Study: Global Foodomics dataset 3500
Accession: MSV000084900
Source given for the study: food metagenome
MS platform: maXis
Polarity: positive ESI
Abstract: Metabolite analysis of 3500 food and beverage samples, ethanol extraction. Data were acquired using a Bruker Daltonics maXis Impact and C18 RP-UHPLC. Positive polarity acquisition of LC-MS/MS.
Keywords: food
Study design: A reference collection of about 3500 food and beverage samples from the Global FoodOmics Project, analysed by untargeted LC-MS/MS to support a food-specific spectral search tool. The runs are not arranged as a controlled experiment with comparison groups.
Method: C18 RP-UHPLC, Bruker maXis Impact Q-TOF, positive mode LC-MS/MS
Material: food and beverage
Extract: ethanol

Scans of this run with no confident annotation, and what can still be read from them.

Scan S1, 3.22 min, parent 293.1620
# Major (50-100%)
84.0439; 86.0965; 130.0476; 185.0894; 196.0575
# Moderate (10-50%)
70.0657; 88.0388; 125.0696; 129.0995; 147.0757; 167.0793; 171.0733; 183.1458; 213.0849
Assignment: Low-mass fragments fit 147.0757 C5H11N2O3+, 88.0388 C3H6NO2+, 86.0965 C5H12N+, 84.0439 C4H6NO+, 70.0657 C4H8N+. Often a marker: 86.0965 (leucine or isoleucine immonium), 84.0439 (glutamate or glutamine fragment), 70.0657 (proline immonium); isomers are possible.

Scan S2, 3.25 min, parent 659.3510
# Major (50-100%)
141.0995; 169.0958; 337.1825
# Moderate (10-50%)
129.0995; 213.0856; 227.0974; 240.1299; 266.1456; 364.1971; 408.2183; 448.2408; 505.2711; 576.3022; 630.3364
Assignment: No confident match or formula.

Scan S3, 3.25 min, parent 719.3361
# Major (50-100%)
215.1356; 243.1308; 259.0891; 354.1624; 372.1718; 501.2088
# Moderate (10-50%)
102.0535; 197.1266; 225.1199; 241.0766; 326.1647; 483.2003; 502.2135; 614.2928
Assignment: Unknown.

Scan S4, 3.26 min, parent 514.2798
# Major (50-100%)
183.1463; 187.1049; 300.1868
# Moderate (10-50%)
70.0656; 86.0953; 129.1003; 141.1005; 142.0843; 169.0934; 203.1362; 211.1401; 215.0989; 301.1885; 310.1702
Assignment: Low-mass fragments fit 70.0656 C4H8N+. Often a marker: 70.0656 (proline immonium); isomers are possible.

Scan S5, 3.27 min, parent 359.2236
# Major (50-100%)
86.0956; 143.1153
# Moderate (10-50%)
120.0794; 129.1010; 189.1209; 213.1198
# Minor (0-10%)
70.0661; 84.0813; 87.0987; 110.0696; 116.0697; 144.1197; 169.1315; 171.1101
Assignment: Low-mass fragments fit 116.0697 C5H10NO2+, 86.0956 C5H12N+. Often a marker: 86.0956 (leucine or isoleucine immonium); isomers are possible.

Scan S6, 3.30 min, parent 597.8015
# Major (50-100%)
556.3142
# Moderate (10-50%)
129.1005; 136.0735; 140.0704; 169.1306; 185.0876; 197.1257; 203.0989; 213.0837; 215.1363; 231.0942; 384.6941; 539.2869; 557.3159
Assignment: Unknown.

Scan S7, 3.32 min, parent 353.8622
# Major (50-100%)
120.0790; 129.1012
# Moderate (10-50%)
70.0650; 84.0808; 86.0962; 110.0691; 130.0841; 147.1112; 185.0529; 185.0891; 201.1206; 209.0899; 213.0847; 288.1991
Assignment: Low-mass fragments fit 86.0962 C5H12N+, 84.0808 C5H10N+, 70.0650 C4H8N+. Often a marker: 86.0962 (leucine or isoleucine immonium), 84.0808 (lysine or pipecolate immonium), 70.0650 (proline immonium); isomers are possible.

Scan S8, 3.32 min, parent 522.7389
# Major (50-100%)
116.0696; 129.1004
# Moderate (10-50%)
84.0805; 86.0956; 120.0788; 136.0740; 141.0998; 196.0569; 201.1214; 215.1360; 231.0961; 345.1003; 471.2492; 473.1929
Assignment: Low-mass fragments fit 86.0956 C5H12N+, 84.0805 C5H10N+. Often a marker: 86.0956 (leucine or isoleucine immonium), 84.0805 (lysine or pipecolate immonium); isomers are possible.

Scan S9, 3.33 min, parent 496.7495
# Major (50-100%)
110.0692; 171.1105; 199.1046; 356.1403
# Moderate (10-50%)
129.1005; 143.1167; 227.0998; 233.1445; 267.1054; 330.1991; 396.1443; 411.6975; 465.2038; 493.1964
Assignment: No confident match or formula.

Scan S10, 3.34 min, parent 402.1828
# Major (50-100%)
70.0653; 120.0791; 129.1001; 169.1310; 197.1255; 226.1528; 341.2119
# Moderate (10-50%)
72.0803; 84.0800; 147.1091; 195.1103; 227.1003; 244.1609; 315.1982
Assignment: Low-mass fragments fit 84.0800 C5H10N+, 72.0803 C4H10N+, 70.0653 C4H8N+. Often a marker: 84.0800 (lysine or pipecolate immonium), 70.0653 (proline immonium); isomers are possible.

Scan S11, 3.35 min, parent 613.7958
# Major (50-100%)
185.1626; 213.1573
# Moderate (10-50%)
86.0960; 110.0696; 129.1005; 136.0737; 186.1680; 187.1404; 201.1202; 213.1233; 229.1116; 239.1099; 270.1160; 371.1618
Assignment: Low-mass fragments fit 86.0960 C5H12N+. Often a marker: 86.0960 (leucine or isoleucine immonium); isomers are possible.

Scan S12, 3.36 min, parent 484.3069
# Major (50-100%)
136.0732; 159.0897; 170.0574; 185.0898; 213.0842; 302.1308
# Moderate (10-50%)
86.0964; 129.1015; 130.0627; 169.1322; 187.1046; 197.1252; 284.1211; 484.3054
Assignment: Low-mass fragments fit 86.0964 C5H12N+. Often a marker: 86.0964 (leucine or isoleucine immonium); isomers are possible.

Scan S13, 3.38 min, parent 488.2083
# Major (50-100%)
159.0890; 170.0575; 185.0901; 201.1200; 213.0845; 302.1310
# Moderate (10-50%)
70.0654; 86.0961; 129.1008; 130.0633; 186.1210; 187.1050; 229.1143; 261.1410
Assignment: Low-mass fragments fit 86.0961 C5H12N+, 70.0654 C4H8N+. Often a marker: 86.0961 (leucine or isoleucine immonium), 70.0654 (proline immonium); isomers are possible.

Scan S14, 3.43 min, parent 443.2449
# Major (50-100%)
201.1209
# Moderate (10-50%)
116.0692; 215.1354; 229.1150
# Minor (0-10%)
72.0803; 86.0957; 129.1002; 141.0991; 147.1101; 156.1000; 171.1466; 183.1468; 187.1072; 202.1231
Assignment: Low-mass fragments fit 86.0957 C5H12N+, 72.0803 C4H10N+.

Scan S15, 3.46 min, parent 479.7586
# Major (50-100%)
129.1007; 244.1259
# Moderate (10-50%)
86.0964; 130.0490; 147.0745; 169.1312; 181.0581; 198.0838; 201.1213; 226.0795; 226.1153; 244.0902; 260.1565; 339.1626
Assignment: Low-mass fragments fit 130.0490 C5H8NO3+, 86.0964 C5H12N+. Often a marker: 86.0964 (leucine or isoleucine immonium); isomers are possible.

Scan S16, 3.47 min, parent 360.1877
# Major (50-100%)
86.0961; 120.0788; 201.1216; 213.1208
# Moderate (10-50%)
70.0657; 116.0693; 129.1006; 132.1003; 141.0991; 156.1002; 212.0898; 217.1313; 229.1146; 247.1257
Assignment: Low-mass fragments fit 86.0961 C5H12N+, 70.0657 C4H8N+. Often a marker: 86.0961 (leucine or isoleucine immonium), 70.0657 (proline immonium); isomers are possible.

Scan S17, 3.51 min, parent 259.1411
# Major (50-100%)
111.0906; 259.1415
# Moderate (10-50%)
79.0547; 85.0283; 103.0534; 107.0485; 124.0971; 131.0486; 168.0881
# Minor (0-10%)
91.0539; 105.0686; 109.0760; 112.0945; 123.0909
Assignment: Low-mass fragments fit 123.0909 C7H11N2+, 109.0760 C6H9N2+, 103.0534 C8H7+, 85.0283 C4H5O2+, 79.0547 C6H7+.

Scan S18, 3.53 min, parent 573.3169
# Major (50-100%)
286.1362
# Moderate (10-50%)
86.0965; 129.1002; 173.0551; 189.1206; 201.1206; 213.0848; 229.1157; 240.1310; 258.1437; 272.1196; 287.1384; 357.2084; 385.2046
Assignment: Low-mass fragments fit 173.0551 C6H9N2O4+, 86.0965 C5H12N+. Often a marker: 86.0965 (leucine or isoleucine immonium); isomers are possible.

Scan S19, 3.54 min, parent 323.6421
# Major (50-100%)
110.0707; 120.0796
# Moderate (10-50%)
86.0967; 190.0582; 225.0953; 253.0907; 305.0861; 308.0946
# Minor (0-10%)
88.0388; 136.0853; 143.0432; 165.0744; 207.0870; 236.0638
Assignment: Low-mass fragments fit 110.0707 C5H8N3+, 88.0388 C3H6NO2+, 86.0967 C5H12N+. Often a marker: 110.0707 (histidine immonium); isomers are possible.

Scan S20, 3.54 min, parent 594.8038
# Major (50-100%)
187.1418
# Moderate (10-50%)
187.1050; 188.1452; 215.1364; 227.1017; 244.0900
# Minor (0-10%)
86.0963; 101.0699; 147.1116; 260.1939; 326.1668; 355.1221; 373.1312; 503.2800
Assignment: Low-mass fragments fit 86.0963 C5H12N+.

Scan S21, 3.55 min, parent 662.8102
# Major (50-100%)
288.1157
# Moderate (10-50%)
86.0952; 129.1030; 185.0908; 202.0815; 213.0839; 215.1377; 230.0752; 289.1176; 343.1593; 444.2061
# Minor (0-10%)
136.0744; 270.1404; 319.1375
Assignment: No confident match or formula.

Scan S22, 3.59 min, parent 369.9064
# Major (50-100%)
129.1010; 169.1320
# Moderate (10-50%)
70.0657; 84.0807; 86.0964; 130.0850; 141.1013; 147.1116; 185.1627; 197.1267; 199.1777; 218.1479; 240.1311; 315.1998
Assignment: Low-mass fragments fit 86.0964 C5H12N+, 84.0807 C5H10N+, 70.0657 C4H8N+. Often a marker: 86.0964 (leucine or isoleucine immonium), 84.0807 (lysine or pipecolate immonium), 70.0657 (proline immonium); isomers are possible.

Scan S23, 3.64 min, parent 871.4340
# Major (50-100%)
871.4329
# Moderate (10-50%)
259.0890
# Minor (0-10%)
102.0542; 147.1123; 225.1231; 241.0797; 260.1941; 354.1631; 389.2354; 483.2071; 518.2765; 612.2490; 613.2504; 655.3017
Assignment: Ion formula probably C50H59N6O8+. Another ion of the same compound would help confirm this.
Assigned peaks: m/z 102.0542 C4H8NO2+; m/z 147.1123 C6H15N2O2+; m/z 225.1231 C11H17N2O3+; m/z 259.0890 C5H15N4O8+; m/z 354.1631 C11H24N5O8+; m/z 389.2354 C12H33N6O8+; m/z 483.2071 C33H27N2O2+; m/z 612.2490 C38H34N3O5+; m/z 871.4329 C50H59N6O8+ precursor

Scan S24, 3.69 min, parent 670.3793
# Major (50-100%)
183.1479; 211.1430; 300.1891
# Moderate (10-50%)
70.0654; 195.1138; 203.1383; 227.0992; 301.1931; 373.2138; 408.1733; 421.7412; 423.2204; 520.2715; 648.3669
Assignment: Low-mass fragments fit 70.0654 C4H8N+. Often a marker: 70.0654 (proline immonium); isomers are possible.

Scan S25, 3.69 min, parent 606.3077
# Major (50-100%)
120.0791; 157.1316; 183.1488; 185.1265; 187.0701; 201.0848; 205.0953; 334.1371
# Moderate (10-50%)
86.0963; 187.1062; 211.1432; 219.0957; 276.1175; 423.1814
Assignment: Low-mass fragments fit 86.0963 C5H12N+. Often a marker: 86.0963 (leucine or isoleucine immonium); isomers are possible.

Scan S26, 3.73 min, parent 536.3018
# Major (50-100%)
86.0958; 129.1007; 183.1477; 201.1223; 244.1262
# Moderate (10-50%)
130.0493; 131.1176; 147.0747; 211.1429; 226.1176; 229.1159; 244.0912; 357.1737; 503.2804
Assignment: Low-mass fragments fit 130.0493 C5H8NO3+, 86.0958 C5H12N+. Often a marker: 86.0958 (leucine or isoleucine immonium); isomers are possible.

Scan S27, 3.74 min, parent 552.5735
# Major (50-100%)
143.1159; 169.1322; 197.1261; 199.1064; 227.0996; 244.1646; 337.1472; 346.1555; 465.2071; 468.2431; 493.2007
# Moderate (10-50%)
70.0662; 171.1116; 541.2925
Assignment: Unknown.

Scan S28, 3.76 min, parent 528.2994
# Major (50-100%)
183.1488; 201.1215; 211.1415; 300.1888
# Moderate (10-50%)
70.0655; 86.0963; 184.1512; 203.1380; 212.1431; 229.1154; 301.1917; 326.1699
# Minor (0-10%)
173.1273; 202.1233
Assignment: Ion formula probably C27H46NO7S+. This spectrum alone may not be enough to confirm it. Some main peaks are unassigned, so the spectrum may be mixed.

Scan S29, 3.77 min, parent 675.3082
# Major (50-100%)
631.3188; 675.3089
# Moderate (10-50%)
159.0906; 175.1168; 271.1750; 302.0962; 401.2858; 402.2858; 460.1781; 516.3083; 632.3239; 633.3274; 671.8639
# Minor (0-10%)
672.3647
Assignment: Losses from the precursor: CO2 to 631.3188.
